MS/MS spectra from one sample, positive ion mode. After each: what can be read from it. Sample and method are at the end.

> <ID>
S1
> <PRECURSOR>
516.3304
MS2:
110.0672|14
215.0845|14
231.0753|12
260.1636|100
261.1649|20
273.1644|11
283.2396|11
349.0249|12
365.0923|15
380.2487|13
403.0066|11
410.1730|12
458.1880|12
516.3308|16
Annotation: C28H47NNaO6+; most likely C28H47NO6 as [M+Na]+. No structure assigned. Likely class: Steroids and steroid derivatives. This ion alone may not settle the call. Estimated probability 0.72. Retention 309 s.
Peak formulas, by exact mass: 516.3308 C28H47NNaO6+ precursor; 273.1644 C21H21+; 260.1636 C16H22NO2+; 215.0845 C17H11+

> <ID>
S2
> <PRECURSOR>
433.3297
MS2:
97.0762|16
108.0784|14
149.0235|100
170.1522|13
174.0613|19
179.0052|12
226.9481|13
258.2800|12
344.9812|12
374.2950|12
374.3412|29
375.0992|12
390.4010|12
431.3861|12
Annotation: Fragments with one fitting formula: 97.0762 C5H9N2+. Retention 573 s.

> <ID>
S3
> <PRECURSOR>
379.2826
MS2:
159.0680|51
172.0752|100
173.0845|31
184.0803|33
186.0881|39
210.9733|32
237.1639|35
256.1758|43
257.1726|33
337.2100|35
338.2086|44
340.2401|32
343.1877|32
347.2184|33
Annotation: Unassigned. Retention 464 s.

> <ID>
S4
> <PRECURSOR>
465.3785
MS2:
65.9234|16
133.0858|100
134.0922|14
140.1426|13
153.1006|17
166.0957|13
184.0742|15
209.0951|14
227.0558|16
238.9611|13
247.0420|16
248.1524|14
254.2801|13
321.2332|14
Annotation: Best ion formula, uncertain: C25H53O7+. This spectrum alone may not be enough to confirm it. Some main peaks are unassigned, so the spectrum may be mixed. Retention 432 s.

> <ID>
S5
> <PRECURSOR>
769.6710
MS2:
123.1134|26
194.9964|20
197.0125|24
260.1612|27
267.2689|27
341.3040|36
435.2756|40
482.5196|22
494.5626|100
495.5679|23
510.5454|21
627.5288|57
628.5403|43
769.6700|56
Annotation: Best ion formula, uncertain: C50H89O5+. Retention 636 s.

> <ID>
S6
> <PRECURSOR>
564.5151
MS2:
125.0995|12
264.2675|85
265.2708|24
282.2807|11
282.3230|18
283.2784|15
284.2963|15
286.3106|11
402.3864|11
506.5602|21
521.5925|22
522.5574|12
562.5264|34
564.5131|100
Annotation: Unassigned. Retention 696 s.

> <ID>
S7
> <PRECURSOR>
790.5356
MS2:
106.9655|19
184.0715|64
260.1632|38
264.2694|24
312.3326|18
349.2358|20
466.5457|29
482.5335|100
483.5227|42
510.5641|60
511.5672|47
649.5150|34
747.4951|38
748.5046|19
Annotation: Ion formula C43H78NNaO8P+; adduct and structure open. Likely class: Glycerophospholipids. This ion alone may not settle the call. Estimated probability 0.91. Retention 581 s.
Peak formulas, by exact mass: 748.5046 C41H74NaO8P+•; 747.4951 C41H73NaO8P+ loss of C2H5N; 649.5150 C41H70NaO4+; 264.2694 C18H34N+

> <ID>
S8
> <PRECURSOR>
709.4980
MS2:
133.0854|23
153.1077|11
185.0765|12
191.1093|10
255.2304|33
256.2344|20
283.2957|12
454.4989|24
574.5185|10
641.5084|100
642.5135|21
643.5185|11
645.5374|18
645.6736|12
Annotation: No confident match or formula. Retention 698 s.

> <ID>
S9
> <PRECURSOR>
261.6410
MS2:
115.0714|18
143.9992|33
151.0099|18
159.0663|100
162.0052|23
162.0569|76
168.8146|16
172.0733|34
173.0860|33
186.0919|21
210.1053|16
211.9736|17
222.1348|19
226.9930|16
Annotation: Unassigned. Retention 283 s.

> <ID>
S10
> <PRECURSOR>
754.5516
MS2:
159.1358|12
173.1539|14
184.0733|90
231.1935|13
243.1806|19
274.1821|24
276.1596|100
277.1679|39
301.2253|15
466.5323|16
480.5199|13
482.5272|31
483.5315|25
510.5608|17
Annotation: Fragments with one fitting formula: 173.1539 C10H21O2+. Retention 597 s.

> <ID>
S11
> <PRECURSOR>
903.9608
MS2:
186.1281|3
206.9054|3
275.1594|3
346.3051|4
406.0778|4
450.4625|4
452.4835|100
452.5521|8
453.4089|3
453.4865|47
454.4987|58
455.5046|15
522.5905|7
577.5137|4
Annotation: Best ion formula, uncertain: C60H123N2O2+. This ion alone may not settle the call. Estimated probability 0.50. Retention 721 s.
Peak formulas, by exact mass: 454.4987 C30H64NO+; 452.4835 C30H62NO+

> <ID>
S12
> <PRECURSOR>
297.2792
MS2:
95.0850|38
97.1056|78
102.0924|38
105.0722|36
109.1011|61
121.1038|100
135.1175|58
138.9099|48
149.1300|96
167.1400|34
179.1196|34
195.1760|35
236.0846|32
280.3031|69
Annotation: Best ion formula, uncertain: C19H37O2+. Some main peaks are unassigned, so the spectrum may be mixed. Retention 560 s.

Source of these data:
Species named by the depositors: Pseudomonas aeruginosa group
Instrument: maXis
Sample: setting: pH 7; health: cystic fibrosis; material: sputum culture in artificial CF medium
Data set: WinCF pH Experiments
